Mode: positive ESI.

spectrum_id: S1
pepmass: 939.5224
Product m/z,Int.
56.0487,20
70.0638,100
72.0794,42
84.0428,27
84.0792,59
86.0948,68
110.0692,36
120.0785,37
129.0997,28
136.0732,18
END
Fragments with one fitting formula: 72.0794 C4H10N+, 70.0638 C4H8N+, 56.0487 C3H6N+. Often a marker: 70.0638 (proline immonium); isomers are possible. Formula: undetermined. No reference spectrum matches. RT 308 s.

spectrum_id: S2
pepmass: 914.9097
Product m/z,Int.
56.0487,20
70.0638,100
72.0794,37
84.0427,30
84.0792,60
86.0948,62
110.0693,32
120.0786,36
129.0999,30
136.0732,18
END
Fragments with one fitting formula: 72.0794 C4H10N+, 70.0638 C4H8N+, 56.0487 C3H6N+. Often a marker: 70.0638 (proline immonium); isomers are possible. Formula: undetermined. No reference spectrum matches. RT 311 s.

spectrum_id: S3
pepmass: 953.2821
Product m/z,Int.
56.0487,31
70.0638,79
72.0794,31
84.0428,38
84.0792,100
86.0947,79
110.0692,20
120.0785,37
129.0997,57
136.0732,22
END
Fragments with one fitting formula: 84.0792 C5H10N+, 72.0794 C4H10N+, 70.0638 C4H8N+, 56.0487 C3H6N+. Often a marker: 84.0792 (lysine or pipecolate immonium), 70.0638 (proline immonium); isomers are possible. Formula: undetermined. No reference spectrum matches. RT 307 s.

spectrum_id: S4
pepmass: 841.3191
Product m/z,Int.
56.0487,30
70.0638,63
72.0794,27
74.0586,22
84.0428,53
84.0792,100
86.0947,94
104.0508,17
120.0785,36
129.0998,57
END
Fragments with one fitting formula: 84.0792 C5H10N+, 74.0586 C3H8NO+, 72.0794 C4H10N+, 70.0638 C4H8N+, 56.0487 C3H6N+. Often a marker: 84.0792 (lysine or pipecolate immonium), 70.0638 (proline immonium); isomers are possible. Formula: undetermined. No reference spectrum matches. RT 313 s.

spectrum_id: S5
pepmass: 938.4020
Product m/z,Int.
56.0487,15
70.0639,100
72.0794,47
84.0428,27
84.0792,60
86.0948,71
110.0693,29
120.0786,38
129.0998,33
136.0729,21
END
Fragments with one fitting formula: 84.0792 C5H10N+, 72.0794 C4H10N+, 70.0639 C4H8N+, 56.0487 C3H6N+. Often a marker: 84.0792 (lysine or pipecolate immonium), 70.0639 (proline immonium); isomers are possible. Formula: undetermined. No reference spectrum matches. RT 309 s.

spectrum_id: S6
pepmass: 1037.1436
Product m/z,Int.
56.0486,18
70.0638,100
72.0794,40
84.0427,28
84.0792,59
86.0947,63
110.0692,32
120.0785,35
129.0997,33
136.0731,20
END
Fragments with one fitting formula: 72.0794 C4H10N+, 70.0638 C4H8N+, 56.0486 C3H6N+. Often a marker: 70.0638 (proline immonium); isomers are possible. Formula: undetermined. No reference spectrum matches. RT 313 s.

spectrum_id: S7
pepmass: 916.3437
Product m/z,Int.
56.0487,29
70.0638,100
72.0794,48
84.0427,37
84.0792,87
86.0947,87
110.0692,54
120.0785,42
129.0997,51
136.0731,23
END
Fragments with one fitting formula: 72.0794 C4H10N+, 70.0638 C4H8N+, 56.0487 C3H6N+. Often a marker: 70.0638 (proline immonium); isomers are possible. Formula: undetermined. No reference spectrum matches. RT 312 s.

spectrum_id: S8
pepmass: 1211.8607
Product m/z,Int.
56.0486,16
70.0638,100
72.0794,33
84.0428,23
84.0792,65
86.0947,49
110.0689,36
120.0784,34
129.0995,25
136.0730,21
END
Fragments with one fitting formula: 84.0792 C5H10N+, 72.0794 C4H10N+, 70.0638 C4H8N+, 56.0486 C3H6N+. Often a marker: 84.0792 (lysine or pipecolate immonium), 70.0638 (proline immonium); isomers are possible. Formula: undetermined. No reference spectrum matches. RT 311 s.

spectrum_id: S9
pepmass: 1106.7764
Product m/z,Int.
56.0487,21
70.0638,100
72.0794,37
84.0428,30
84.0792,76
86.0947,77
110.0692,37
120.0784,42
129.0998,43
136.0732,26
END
Fragments with one fitting formula: 72.0794 C4H10N+, 70.0638 C4H8N+, 56.0487 C3H6N+. Often a marker: 70.0638 (proline immonium); isomers are possible. Formula: undetermined. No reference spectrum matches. RT 313 s.

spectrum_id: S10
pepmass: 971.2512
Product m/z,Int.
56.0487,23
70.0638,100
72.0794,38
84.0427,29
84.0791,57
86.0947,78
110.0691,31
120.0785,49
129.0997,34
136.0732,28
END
Fragments with one fitting formula: 72.0794 C4H10N+, 70.0638 C4H8N+, 56.0487 C3H6N+. Often a marker: 70.0638 (proline immonium); isomers are possible. Formula: undetermined. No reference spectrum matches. RT 312 s.

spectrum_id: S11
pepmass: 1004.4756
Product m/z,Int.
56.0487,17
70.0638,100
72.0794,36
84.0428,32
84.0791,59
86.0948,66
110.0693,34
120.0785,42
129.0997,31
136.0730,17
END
Fragments with one fitting formula: 72.0794 C4H10N+, 70.0638 C4H8N+, 56.0487 C3H6N+. Often a marker: 70.0638 (proline immonium); isomers are possible. Formula: undetermined. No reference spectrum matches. RT 310 s.

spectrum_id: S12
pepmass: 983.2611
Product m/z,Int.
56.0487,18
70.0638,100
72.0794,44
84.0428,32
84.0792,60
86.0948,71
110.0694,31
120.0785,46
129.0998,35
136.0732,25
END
Fragments with one fitting formula: 84.0792 C5H10N+, 72.0794 C4H10N+, 70.0638 C4H8N+, 56.0487 C3H6N+. Often a marker: 84.0792 (lysine or pipecolate immonium), 70.0638 (proline immonium); isomers are possible. Formula: undetermined. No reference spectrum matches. RT 311 s.

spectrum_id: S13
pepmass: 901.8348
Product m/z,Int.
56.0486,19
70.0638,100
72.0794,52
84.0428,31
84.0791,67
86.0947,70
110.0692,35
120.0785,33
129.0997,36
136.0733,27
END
Fragments with one fitting formula: 72.0794 C4H10N+, 70.0638 C4H8N+, 56.0486 C3H6N+. Often a marker: 70.0638 (proline immonium); isomers are possible. Formula: undetermined. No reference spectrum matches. RT 310 s.

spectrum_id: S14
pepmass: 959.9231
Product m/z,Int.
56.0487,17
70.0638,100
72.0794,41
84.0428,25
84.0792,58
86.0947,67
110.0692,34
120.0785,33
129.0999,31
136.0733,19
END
Fragments with one fitting formula: 84.0792 C5H10N+, 72.0794 C4H10N+, 70.0638 C4H8N+, 56.0487 C3H6N+. Often a marker: 84.0792 (lysine or pipecolate immonium), 70.0638 (proline immonium); isomers are possible. Formula: undetermined. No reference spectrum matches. RT 309 s.

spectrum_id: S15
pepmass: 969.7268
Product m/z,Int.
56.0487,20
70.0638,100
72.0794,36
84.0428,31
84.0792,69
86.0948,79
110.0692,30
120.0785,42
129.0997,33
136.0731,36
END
Fragments with one fitting formula: 84.0792 C5H10N+, 72.0794 C4H10N+, 70.0638 C4H8N+, 56.0487 C3H6N+. Often a marker: 84.0792 (lysine or pipecolate immonium), 70.0638 (proline immonium); isomers are possible. Formula: undetermined. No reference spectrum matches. RT 308 s.

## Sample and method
Sample origin: Mus musculus
Mass spectrometer: Q Exactive
Study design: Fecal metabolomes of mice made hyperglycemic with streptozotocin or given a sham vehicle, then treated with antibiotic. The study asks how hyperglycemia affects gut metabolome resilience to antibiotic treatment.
Strain: C57BL/6J
Material: feces
Method: Q Exactive
Dataset: Hyperglycemic Gut Antibiotic Resilience
Tags: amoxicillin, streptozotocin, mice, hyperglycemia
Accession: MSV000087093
